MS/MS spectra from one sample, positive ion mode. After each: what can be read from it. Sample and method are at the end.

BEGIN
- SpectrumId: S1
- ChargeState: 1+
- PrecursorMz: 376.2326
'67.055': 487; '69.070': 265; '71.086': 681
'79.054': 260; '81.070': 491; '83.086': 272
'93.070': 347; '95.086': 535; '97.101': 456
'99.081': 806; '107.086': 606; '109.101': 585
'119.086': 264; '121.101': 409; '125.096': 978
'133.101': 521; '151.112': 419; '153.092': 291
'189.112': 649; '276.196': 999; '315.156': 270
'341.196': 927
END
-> Best ion formula, uncertain: C18H34NO7+. This scan alone may not settle the call. Confidence 0.78. Retention 4.7 min.
Assigned peaks: 67.055 C5H7+; 69.070 C5H9+; 71.086 C5H11+; 79.054 C6H7+; 81.070 C6H9+; 83.086 C6H11+; 93.070 C7H9+; 95.086 C7H11+; 97.101 C7H13+; 99.081 C6H11O+; 107.086 C8H11+; 109.101 C8H13+; 119.086 C9H11+; 125.096 C8H13O+; 151.112 C10H15O+; 153.092 C9H13O2+; 189.112 C9H17O4+; 276.196 C17H26NO2+; 341.196 C18H29O6+ loss of H2O + NH3

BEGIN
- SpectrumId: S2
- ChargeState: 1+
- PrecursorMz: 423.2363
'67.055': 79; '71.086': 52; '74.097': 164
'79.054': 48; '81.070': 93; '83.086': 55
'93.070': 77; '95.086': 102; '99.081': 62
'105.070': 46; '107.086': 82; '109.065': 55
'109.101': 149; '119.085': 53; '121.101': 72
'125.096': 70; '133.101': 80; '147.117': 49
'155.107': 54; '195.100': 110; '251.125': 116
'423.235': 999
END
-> Ion C21H36NaO7+, likely [M+Na]+ of C21H36O7; structure open. Confidence 0.81. Retention 4.7 min.
Assigned peaks: 67.055 C5H7+; 71.086 C5H11+; 79.054 C6H7+; 81.070 C6H9+; 83.086 C6H11+; 93.070 C7H9+; 95.086 C7H11+; 99.081 C6H11O+; 105.070 C8H9+; 107.086 C8H11+; 109.065 C7H9O+; 109.101 C8H13+; 119.085 C9H11+; 125.096 C8H13O+; 147.117 C11H15+; 155.107 C9H15O2+; 195.100 C9H16NaO3+; 251.125 C12H20NaO4+; 423.235 C21H36NaO7+ precursor

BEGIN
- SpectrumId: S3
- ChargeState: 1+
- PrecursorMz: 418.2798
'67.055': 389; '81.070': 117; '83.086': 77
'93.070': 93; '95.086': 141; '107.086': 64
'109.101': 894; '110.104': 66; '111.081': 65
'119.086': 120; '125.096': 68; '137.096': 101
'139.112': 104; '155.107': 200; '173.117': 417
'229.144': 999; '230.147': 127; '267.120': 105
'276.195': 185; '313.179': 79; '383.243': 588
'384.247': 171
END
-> Best ion formula, uncertain: C21H40NO7+. Retention 4.7 min.
Assigned peaks: 67.055 C5H7+; 81.070 C6H9+; 83.086 C6H11+; 93.070 C7H9+; 95.086 C7H11+; 107.086 C8H11+; 109.101 C8H13+; 111.081 C7H11O+; 119.086 C9H11+; 125.096 C8H13O+; 137.096 C9H13O+; 139.112 C9H15O+; 155.107 C9H15O2+; 173.117 C9H17O3+; 229.144 C12H21O4+; 383.243 C21H35O6+ loss of H2O + NH3

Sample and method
Organism: Mus musculus
Instrument: Q Exactive
Preparation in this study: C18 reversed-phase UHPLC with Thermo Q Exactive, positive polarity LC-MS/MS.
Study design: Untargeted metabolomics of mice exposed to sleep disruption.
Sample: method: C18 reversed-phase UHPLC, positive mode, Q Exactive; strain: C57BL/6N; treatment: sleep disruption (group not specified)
Data set: ONR MouseStudy
